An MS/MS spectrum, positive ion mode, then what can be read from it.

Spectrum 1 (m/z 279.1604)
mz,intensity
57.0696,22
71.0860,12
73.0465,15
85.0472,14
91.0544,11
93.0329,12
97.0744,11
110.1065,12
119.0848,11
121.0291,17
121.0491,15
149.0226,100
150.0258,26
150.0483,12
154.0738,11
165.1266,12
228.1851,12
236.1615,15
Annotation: Ion C16H23O4+, likely [M+H]+ of C16H22O4; structure open. A better scan would help confirm this. Elutes at 1324 s.
Peak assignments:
  57.0696: C4H9+
  71.0860: C5H11+
  91.0544: C7H7+
  93.0329: C6H5O+
  119.0848: C9H11+
  121.0291: C7H5O2+
  121.0491: C4H9O4+
  149.0226: C8H5O3+
  165.1266: C11H17O+
Structure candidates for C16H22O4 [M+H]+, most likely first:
  Dibutyl phthalate, CCCCOC(=O)c1ccccc1C(=O)OCCCC 23%
  Octyl hydrogen phthalate, CCCCCCCCOC(=O)c1ccccc1C(=O)O 6%
  Diisobutyl phthalate, CC(C)COC(=O)c1ccccc1C(=O)OCC(C)C 3%
  other 68%

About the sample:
Species: Nepenthes x ventrata
Acquired on: Bruker Daltonics maXis series
Method: diluted 1:10 injection, positive mode
Extract: non-polar (MTBE)
Time: 72 h
Treatment: fed Drosophila melanogaster
Material: pitcher tissue
Study: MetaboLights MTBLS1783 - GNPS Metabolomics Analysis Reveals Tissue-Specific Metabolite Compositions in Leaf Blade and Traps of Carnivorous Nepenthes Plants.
